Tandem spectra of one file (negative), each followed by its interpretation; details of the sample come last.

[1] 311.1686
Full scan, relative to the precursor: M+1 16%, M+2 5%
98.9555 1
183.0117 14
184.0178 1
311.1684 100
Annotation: Likely formula C17H28O3S ([M-H]-, ion C17H27O3S-). Retention 842 s. Energy setting: 30.
Assigned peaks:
183.0117 C8H7O3S-
311.1684 C17H27O3S- precursor
Candidates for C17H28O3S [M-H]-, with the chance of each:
4-undecan-3-ylbenzenesulfonic acid, CCCCCCCCC(CC)c1ccc(S(=O)(=O)O)cc1 0.37
C11-LAS, CCCCCCC(CCCC)c1ccc(S(=O)(=O)O)cc1 0.19
4-undecylbenzenesulfonic acid, CCCCCCCCCCCc1ccc(S(=O)(=O)O)cc1 0.06
4-undecan-2-ylbenzenesulfonic acid, CCCCCCCCCC(C)c1ccc(S(=O)(=O)O)cc1 0.04
other 0.34

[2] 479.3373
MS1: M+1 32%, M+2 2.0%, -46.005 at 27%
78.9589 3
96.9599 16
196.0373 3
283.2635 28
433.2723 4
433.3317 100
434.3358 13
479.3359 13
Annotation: Best ion formula, uncertain: C28H47O6-. Retention 842 s. Energy setting: 30.
Assigned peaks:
283.2635 C18H35O2-
433.3317 C27H45O4- (loss of CH2O2)
479.3359 C28H47O6- precursor

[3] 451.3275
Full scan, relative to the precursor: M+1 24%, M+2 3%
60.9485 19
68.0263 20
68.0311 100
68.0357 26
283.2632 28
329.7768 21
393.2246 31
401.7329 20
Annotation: Best ion formula, uncertain: C23H47O8-. This scan alone may not settle the call. Much of the strong signal is not assigned to this ion. Retention 844 s. Energy setting: 30.

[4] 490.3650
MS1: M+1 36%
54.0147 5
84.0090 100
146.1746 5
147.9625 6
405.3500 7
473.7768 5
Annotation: Ranked ion formulas (unconfirmed): C28H48N3O4- (score 0.09, explains 45%). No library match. Retention 845 s. Energy setting: 30.

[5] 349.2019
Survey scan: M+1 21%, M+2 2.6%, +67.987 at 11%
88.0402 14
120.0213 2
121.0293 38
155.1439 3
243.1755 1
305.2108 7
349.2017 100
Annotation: Likely formula C20H30O5 ([M-H]-, ion C20H29O5-). Likely class: Benzene and substituted derivatives. Retention 849 s. Energy setting: 30.
Assigned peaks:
121.0293 C7H5O2-
155.1439 C10H19O-
349.2017 C20H29O5- precursor
Candidates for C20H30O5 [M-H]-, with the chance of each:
CCCCCCCCCCOCCOC(=O)c1ccc(C(=O)O)cc1 (in silico) 0.14
other 0.86

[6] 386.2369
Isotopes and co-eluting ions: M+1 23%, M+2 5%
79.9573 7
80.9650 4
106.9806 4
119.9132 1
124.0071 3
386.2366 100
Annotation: Tentatively the lipid FA 18:2 amide of taurine (C20H37NO4S, [M-H]-). Retention 849 s. Energy setting: 30.
Assigned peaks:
80.9650 HO3S-
106.9806 C2H3O3S-
124.0071 C2H6NO3S-
386.2366 C20H36NO4S- precursor

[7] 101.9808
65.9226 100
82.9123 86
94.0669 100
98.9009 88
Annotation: Likely inorganic or metal-containing ion. Retention 850 s. Energy setting: 30.

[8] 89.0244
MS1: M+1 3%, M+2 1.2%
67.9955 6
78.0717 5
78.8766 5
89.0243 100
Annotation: Best ion formula, uncertain: C3H5O3-. Retention 851 s. Energy setting: 30.

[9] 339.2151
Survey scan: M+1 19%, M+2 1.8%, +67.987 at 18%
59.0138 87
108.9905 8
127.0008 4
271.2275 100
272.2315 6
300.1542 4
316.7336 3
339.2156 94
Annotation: Best ion formula, uncertain: C19H31O5-. Retention 851 s. Energy setting: 30.
Assigned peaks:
59.0138 C2H3O2-
339.2156 C19H31O5- precursor

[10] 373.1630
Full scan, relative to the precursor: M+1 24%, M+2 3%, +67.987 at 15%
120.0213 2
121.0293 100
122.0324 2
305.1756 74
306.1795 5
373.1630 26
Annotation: Likely formula C18H26O4 ([M-H+HCOONa]-, ion C19H26NaO6-). This ion alone may not settle the call. Retention 852 s. Energy setting: 30.
Assigned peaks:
121.0293 C7H5O2-
305.1756 C18H25O4- (loss of CHNaO2)
373.1630 C19H26NaO6- precursor

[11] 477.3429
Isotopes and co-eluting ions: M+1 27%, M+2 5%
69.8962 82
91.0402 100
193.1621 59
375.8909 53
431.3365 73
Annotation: Best ion formula, uncertain: C25H49O8-. Retention 853 s. Energy setting: 30.

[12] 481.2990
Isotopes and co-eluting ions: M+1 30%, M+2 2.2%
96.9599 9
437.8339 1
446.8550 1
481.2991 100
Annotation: Likely formula C27H46O5S ([M-H]-, ion C27H45O5S-). Retention 855 s. Energy setting: 30.
Assigned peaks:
96.9599 HO4S-
481.2991 C27H45O5S- precursor
Candidates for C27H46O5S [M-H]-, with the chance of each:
larsucosterol, CC(CCCC(C)(C)O)C1CCC2C3CC=C4CC(OS(=O)(=O)O)CCC4(C)C3CCC12C 0.34
hydroxycholesterol 24-sulfate, CC(C)C(CCC(C)C1CCC2C3CC=C4CC(O)CCC4(C)C3CCC12C)OS(=O)(=O)O 0.08
hydroxycholesterol 3-sulfate, CC(C)C(O)CCC(C)C1CCC2C3CC=C4CC(OS(=O)(=O)O)CCC4(C)C3CCC12C 0.08
CC(C)CCCC(C)C1CCC2C3CC=C4CC(O)CC(OS(=O)(=O)O)C4(C)C3CCC12C 0.04
26-hydroxycholesterol 3-sulfate, CC(CO)CCCC(C)C1CCC2C3CC=C4CC(OS(=O)(=O)O)CCC4(C)C3CCC12C 0.04
other 0.42

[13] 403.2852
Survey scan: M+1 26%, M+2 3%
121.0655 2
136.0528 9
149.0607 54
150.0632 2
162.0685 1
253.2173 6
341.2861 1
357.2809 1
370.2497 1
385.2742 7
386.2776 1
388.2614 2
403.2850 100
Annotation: [M-H]- of C25H40O4; a weak lead is 11'-Carboxy-gamma-chromanol, Cc1c(O)cc2c(c1C)OC(C)(CCCC(C)CCCC(C)CCC(=O)O)CC2 or something close to it. Retention 855 s. Energy setting: 30.
Assigned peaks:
136.0528 C8H8O2-•
149.0607 C9H9O2-
253.2173 C16H29O2-
385.2742 C25H37O3- (loss of H2O)
403.2850 C25H39O4- precursor
Candidates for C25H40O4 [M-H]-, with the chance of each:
11'-Carboxy-gamma-chromanol, Cc1c(O)cc2c(c1C)OC(C)(CCCC(C)CCCC(C)CCC(=O)O)CC2 0.67
Cc1cc(O)c(C)c2c1OC(C)(CCCC(C)CCCC(C)CCC(=O)O)CC2 (in silico) 0.03
other 0.30

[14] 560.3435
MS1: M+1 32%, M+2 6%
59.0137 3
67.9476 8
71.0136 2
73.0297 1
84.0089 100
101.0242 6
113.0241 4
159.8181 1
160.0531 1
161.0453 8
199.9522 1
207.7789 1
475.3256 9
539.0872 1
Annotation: No confident formula. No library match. Retention 857 s. Energy setting: 30.

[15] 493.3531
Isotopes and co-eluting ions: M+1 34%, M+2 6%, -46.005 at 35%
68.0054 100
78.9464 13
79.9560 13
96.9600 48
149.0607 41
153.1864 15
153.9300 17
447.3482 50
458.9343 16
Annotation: Best ion formula, uncertain: C29H49O6-. Much of the strong signal is not assigned to this ion. Retention 857 s. Energy setting: 30.

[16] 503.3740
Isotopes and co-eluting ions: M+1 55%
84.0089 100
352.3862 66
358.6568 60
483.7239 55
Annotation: Best ion formula, uncertain: C31H51O5-. Retention 858 s. Energy setting: 30.

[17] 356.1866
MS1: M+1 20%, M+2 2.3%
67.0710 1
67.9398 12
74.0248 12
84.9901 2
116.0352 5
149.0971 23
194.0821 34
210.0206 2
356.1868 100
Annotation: Best ion formula, uncertain: C21H26NO4-. Retention 858 s. Energy setting: 30.
Assigned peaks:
74.0248 C2H4NO2-
116.0352 C4H6NO3-
149.0971 C10H13O-
194.0821 C10H12NO3-
356.1868 C21H26NO4- precursor

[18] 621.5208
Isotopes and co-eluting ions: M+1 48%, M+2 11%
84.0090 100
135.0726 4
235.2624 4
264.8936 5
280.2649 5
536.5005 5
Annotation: Ranked ion formulas (unconfirmed): C37H69N2O5- (score 0.29, explains 59%). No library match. Retention 863 s. Energy setting: 30.

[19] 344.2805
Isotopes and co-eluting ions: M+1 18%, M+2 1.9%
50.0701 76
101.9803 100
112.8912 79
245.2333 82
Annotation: Best ion formula, uncertain: C19H38NO4-. Much of the strong signal is not assigned to this ion. Retention 863 s. Energy setting: 30.

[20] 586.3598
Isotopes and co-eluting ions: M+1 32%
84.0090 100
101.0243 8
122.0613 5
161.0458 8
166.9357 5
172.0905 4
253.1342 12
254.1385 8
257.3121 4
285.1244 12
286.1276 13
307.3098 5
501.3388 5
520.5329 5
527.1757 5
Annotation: No confident formula. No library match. Retention 864 s. Energy setting: 30.

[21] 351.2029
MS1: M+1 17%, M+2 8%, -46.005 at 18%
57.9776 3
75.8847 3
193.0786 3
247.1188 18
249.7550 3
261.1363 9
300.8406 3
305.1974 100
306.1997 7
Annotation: Mass differences fit CH2O2 to 305.1974. Ranked ion formulas (unconfirmed): C16H31O8- (score 0.88, explains 50%). Assuming C16H31O8-: main product ions: 305.1974 C15H29O6-, 247.1188 C11H19O6-. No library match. Retention 864 s. Energy setting: 30.

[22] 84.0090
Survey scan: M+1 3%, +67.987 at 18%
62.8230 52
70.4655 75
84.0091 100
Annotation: Best ion formula, uncertain: C3H2NO2-. May be an in-source fragment. Much of the strong signal is not assigned to this ion. Retention 865 s. Energy setting: 30.

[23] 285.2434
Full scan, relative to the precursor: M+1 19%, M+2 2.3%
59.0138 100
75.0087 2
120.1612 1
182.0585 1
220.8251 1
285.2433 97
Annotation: Best ion formula, uncertain: C17H33O3-. Retention 866 s. Energy setting: 30.
Assigned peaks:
59.0138 C2H3O2-
285.2433 C17H33O3- precursor

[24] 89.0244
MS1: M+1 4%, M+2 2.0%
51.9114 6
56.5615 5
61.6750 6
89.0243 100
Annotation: Ion formula C3H5O3-; adduct and structure open. This scan alone may not settle the call. Retention 867 s. Energy setting: 30.

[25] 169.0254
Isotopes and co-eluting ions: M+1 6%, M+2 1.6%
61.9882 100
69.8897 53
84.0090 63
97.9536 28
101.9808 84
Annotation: Best ion formula, uncertain: C6H5N2O4-. Much of the strong signal is not assigned to this ion. Retention 869 s. Energy setting: 30.

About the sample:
MS platform: Thermo Scientific Q Exactive Plus
Repository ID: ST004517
